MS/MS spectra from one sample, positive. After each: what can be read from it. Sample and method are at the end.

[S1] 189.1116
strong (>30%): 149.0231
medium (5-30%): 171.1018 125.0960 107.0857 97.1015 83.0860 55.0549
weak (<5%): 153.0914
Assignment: Tentatively Azelaic acid, O=C(O)CCCCCCCC(=O)O (C9H16O4, [M+H]+). Much of the strong signal is not assigned to this ion. tR 480 s.

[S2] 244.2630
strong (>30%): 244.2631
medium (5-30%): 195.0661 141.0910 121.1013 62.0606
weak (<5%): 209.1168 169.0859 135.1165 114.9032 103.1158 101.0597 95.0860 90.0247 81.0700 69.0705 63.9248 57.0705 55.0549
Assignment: Likely formula C15H33NO ([M+H]+, ion C15H34NO+). tR 481 s.

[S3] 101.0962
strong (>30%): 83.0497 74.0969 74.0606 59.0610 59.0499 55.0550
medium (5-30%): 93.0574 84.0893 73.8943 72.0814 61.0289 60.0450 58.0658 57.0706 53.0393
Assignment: Likely formula C6H12O ([M+H]+, ion C6H13O+). tR 481 s.

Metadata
The study covers: Bacteria, Fungi
Acquired on: Q Exactive Plus
Study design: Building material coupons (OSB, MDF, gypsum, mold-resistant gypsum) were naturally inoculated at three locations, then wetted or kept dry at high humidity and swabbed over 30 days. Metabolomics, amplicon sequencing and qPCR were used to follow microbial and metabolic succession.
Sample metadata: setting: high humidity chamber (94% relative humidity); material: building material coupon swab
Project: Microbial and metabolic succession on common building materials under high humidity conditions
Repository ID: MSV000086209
